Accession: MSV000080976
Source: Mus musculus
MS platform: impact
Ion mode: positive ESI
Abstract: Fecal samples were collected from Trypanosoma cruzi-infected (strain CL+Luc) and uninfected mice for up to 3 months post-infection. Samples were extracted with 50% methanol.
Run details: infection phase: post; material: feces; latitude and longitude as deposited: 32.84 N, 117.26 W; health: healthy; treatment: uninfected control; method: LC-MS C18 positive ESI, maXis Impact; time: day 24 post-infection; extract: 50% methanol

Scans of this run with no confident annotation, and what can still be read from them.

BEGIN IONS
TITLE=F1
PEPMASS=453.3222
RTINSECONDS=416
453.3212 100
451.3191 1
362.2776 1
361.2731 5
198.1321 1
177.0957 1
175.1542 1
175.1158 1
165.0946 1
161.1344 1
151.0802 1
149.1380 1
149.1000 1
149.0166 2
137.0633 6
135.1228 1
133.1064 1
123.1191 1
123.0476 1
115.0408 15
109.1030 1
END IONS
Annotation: Likely formula C24H46O6 ([M+Na]+, ion C24H46NaO6+). A better scan would help confirm this.
Assigned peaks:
109.1030 C8H13+
115.0408 C5H7O3+
161.1344 C12H17+

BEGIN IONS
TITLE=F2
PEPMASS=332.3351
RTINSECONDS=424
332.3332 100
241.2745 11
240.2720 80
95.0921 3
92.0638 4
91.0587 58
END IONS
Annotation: The ion is C23H42N+. A better scan would help confirm this. Some main peaks are unassigned, so the spectrum may be mixed.

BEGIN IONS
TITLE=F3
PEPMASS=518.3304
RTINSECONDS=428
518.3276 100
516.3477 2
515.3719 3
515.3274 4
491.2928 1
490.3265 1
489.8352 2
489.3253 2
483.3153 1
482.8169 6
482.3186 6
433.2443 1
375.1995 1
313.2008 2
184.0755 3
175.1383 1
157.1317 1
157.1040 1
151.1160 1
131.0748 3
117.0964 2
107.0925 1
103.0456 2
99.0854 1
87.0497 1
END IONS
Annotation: Best ion formula, uncertain: C26H49NO7P+. A better scan would help confirm this.

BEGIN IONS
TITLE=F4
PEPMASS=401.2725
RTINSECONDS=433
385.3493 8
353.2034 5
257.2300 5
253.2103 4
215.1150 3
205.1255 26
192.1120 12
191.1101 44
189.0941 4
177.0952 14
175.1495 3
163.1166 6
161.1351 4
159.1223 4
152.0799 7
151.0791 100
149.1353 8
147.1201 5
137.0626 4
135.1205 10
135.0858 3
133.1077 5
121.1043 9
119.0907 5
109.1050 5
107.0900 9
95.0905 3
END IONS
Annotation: Best ion formula, uncertain: C23H38NaO4+. This ion alone may not settle the call. Some main peaks are unassigned, so the spectrum may be mixed.

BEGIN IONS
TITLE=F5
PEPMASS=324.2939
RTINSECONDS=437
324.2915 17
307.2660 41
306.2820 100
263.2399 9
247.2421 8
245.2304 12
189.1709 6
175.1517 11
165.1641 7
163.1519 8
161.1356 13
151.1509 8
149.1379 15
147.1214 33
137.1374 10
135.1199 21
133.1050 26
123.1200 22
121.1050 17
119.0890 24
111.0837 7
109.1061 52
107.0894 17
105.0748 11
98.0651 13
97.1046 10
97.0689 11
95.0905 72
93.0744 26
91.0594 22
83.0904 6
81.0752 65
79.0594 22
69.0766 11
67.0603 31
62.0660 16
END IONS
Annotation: Best ion formula, uncertain: C20H38NO2+. A better scan would help confirm this. Some main peaks are unassigned, so the spectrum may be mixed.

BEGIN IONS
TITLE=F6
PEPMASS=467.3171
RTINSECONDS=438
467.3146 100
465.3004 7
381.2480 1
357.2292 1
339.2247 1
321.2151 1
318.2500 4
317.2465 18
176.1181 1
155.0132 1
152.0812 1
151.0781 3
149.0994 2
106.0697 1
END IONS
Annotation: Best ion formula, uncertain: C28H44NaO4+. A better scan would help confirm this.
Assigned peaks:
317.2465 C19H34NaO2+
467.3146 C28H44NaO4+ (precursor)

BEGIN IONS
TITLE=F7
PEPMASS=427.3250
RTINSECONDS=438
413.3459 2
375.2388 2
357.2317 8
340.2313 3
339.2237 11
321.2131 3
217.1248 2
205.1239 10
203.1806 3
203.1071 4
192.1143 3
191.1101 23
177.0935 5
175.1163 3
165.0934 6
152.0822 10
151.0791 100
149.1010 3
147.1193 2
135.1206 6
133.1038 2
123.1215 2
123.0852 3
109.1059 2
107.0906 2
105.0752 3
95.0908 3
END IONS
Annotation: Best ion formula, uncertain: C28H43O3+. Some main peaks are unassigned, so the spectrum may be mixed.

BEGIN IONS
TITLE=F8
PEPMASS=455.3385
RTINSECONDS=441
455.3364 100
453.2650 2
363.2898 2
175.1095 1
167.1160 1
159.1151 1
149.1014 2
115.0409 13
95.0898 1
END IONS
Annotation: Best ion formula, uncertain: C24H48NaO6+.

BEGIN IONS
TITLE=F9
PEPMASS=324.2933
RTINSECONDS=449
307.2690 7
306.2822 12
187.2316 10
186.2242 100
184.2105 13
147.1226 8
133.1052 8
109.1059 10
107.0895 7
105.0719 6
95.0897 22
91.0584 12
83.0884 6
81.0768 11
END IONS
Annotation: Likely the lipid NAE 18:2 (C20H37NO2, [M+H]+).
Assigned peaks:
186.2242 C12H28N+
306.2822 C20H36NO+

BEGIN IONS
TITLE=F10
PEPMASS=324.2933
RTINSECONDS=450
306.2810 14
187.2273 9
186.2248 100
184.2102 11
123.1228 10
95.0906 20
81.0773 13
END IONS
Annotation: The ion is C20H38NO2+. Some main peaks are unassigned, so the spectrum may be mixed.

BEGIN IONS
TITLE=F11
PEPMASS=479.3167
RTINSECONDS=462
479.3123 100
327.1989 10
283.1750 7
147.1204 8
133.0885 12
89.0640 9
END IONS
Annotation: Best ion formula, uncertain: C29H44NaO4+. A better scan would help confirm this.

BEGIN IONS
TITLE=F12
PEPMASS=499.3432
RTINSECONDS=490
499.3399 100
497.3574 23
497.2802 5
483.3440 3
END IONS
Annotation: Best ion formula, uncertain: C29H48NaO5+. A better scan would help confirm this.

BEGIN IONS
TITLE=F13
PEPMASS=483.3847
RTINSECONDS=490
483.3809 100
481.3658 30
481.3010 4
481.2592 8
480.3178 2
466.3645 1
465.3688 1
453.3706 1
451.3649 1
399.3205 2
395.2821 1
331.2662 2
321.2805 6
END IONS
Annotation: Best ion formula, uncertain: C30H52NaO3+. A better scan would help confirm this.

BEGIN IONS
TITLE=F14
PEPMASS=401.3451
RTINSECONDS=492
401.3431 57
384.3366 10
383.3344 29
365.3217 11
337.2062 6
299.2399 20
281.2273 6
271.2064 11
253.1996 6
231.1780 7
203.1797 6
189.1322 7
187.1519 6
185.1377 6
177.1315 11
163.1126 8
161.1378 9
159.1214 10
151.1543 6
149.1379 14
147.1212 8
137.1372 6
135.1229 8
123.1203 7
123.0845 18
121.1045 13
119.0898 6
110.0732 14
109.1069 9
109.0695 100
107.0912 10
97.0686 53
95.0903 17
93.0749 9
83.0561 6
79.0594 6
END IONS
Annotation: Likely formula C27H44O2 ([M+H]+, ion C27H45O2+). Some main peaks are unassigned, so the spectrum may be mixed.

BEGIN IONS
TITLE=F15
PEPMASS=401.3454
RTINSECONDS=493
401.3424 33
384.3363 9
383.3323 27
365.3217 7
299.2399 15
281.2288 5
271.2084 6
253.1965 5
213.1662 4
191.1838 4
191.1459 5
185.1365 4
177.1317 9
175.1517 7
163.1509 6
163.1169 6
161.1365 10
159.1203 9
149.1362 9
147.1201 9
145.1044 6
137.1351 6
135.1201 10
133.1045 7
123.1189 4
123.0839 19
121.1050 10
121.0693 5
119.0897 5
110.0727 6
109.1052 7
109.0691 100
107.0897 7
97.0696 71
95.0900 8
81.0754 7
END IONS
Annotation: Likely formula C27H44O2 ([M+H]+, ion C27H45O2+). Some main peaks are unassigned, so the spectrum may be mixed.

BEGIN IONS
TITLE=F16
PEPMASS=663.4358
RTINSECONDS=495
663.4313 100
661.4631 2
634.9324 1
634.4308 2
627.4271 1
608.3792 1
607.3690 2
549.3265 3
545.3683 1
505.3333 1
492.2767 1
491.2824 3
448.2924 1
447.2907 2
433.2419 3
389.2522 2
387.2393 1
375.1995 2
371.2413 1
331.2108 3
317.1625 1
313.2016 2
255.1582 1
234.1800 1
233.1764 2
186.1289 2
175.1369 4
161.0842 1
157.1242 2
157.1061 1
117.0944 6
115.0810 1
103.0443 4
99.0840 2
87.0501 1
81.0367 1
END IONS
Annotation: Neutral losses: C4H8 to 607.3690. Formula: undetermined. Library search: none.
